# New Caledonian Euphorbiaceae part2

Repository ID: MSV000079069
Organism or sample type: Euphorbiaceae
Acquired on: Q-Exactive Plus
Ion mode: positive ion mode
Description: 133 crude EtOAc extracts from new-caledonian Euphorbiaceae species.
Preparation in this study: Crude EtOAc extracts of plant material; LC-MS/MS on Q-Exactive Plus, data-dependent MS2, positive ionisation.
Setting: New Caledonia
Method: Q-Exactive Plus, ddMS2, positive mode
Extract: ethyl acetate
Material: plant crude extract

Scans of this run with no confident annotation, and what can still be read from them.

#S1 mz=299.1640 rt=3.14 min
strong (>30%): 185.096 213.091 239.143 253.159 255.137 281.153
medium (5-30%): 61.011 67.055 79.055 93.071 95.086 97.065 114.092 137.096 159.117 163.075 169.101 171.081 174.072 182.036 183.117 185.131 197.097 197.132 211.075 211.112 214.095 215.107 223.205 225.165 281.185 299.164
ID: By mass alone: 169.101 C13H13+, 159.117 C12H15+, 114.092 C6H12NO+, 97.065 C6H9O+, 95.086 C7H11+, 79.055 C6H7+, 67.055 C5H7+.

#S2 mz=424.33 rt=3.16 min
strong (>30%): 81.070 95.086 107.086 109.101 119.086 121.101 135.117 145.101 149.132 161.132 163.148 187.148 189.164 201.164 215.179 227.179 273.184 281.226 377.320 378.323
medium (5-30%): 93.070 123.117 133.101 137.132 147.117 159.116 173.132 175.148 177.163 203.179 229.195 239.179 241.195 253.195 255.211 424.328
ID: Ion formula probably C29H43O2+. The selected precursor is its M+1 isotope peak.

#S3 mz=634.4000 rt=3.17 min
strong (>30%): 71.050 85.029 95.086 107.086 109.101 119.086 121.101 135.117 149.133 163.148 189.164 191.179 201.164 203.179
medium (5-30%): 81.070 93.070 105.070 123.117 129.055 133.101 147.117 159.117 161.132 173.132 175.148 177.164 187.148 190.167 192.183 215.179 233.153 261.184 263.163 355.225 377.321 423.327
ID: By mass alone: 173.132 C13H17+, 163.148 C12H19+, 161.132 C12H17+, 159.117 C12H15+, 149.133 C11H17+, 147.117 C11H15+, 129.055 C6H9O3+, 119.086 C9H11+, 109.101 C8H13+, 107.086 C8H11+, 105.070 C8H9+, 95.086 C7H11+, 93.070 C7H9+, 85.029 C4H5O2+, 81.070 C6H9+, 71.050 C4H7O+.

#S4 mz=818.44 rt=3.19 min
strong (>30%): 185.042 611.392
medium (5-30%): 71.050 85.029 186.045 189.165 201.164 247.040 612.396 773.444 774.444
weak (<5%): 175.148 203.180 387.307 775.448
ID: Likely CC1CCC2(C(=O)OC3OC(CO)C(O)C(O)C3O)CCC3(C(=O)O)C(=CCC4C5(C)CCC(OC6OC(C)C(O)C(O)C6O)C(C)(C)C5CCC43C)C2C1C or a close isomer (C42H66O14, [M+Na]+). The selected precursor is its M+1 isotope peak.

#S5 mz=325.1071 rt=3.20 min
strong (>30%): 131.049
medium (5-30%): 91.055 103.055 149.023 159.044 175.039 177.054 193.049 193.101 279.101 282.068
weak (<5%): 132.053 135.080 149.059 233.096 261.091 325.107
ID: By mass alone: 103.055 C8H7+, 91.055 C7H7+.

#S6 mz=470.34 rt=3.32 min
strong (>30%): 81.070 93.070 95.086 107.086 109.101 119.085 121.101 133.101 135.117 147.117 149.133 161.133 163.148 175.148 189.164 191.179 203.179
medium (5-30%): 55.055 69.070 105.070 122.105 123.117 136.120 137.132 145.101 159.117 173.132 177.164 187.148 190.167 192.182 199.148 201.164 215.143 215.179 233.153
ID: By mass alone: 163.148 C12H19+, 161.133 C12H17+, 159.117 C12H15+, 149.133 C11H17+, 147.117 C11H15+, 145.101 C11H13+, 137.132 C10H17+, 119.085 C9H11+, 109.101 C8H13+, 107.086 C8H11+, 105.070 C8H9+, 95.086 C7H11+, 93.070 C7H9+, 81.070 C6H9+, 69.070 C5H9+, 55.055 C4H7+.

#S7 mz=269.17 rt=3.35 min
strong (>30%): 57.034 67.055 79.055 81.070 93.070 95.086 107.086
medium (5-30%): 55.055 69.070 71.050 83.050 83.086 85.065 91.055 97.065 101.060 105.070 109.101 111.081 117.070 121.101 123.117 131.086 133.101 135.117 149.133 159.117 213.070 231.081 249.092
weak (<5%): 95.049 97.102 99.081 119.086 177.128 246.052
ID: By mass alone: 149.133 C11H17+, 111.081 C7H11O+, 109.101 C8H13+, 107.086 C8H11+, 105.070 C8H9+, 97.065 C6H9O+, 95.086 C7H11+, 93.070 C7H9+, 91.055 C7H7+, 85.065 C5H9O+, 83.086 C6H11+, 83.050 C5H7O+, 81.070 C6H9+, 79.055 C6H7+, 71.050 C4H7O+, 69.070 C5H9+, 67.055 C5H7+, 57.034 C3H5O+, 55.055 C4H7+.

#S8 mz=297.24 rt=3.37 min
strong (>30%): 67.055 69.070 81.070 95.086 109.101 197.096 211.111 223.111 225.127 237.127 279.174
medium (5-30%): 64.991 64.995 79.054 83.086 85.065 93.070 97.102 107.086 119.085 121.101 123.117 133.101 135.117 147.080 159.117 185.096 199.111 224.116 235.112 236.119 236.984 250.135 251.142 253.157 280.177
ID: By mass alone: 97.102 C7H13+, 95.086 C7H11+, 93.070 C7H9+, 85.065 C5H9O+, 83.086 C6H11+, 81.070 C6H9+, 79.054 C6H7+, 69.070 C5H9+, 67.055 C5H7+.

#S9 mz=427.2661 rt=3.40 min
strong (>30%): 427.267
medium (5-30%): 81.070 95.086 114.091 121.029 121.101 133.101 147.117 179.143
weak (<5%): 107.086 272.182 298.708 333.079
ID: By mass alone: 147.117 C11H15+, 114.091 C6H12NO+, 107.086 C8H11+, 95.086 C7H11+, 81.070 C6H9+.

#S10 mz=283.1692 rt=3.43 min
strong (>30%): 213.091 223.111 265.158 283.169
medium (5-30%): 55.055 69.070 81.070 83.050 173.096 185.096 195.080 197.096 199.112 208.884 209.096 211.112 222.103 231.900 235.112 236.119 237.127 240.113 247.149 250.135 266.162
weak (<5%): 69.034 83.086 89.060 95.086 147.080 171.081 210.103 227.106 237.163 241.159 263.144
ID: By mass alone: 83.050 C5H7O+, 81.070 C6H9+, 69.070 C5H9+, 55.055 C4H7+.

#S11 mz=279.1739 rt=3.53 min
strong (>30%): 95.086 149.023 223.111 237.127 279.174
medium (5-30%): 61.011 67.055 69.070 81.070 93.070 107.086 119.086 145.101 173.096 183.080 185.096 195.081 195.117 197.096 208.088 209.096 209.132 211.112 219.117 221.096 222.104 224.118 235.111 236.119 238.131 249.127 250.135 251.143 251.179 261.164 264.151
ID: By mass alone: 145.101 C11H13+, 119.086 C9H11+, 107.086 C8H11+, 95.086 C7H11+, 93.070 C7H9+, 81.070 C6H9+, 69.070 C5H9+, 67.055 C5H7+.

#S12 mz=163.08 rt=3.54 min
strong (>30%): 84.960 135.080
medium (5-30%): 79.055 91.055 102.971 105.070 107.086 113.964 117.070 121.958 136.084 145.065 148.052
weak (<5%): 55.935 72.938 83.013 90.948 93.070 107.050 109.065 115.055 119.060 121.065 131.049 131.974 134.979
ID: Unassigned.

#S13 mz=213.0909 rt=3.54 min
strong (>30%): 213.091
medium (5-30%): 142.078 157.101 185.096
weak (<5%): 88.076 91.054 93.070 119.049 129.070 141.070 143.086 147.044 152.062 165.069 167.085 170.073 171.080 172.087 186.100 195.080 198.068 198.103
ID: By mass alone: 172.087 C10H10N3+, 157.101 C12H13+, 143.086 C11H11+, 141.070 C11H9+, 129.070 C10H9+, 93.070 C7H9+, 91.054 C7H7+, 88.076 C4H10NO+.

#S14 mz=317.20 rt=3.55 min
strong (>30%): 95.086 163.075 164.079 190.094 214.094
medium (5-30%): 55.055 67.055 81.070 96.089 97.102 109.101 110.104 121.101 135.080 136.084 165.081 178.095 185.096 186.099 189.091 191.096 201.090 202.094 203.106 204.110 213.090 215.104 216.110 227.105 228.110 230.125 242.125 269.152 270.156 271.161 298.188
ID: By mass alone: 109.101 C8H13+, 97.102 C7H13+, 95.086 C7H11+, 81.070 C6H9+, 67.055 C5H7+, 55.055 C4H7+.

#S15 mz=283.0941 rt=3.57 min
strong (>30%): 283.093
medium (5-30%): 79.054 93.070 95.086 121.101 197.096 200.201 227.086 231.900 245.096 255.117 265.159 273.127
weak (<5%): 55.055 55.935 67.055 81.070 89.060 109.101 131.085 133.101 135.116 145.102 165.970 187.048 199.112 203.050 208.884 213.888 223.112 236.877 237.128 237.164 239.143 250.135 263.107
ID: By mass alone: 145.102 C11H13+, 131.085 C10H11+, 109.101 C8H13+, 95.086 C7H11+, 93.070 C7H9+, 89.060 C4H9O2+, 81.070 C6H9+, 79.054 C6H7+, 67.055 C5H7+.

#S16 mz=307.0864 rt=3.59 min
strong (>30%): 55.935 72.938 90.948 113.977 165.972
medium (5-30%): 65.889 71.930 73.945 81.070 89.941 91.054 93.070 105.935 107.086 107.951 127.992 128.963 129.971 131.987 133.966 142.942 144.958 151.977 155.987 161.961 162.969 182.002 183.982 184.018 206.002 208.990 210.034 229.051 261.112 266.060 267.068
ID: Reads as iron adduct ion (FeC14H21NO3+).
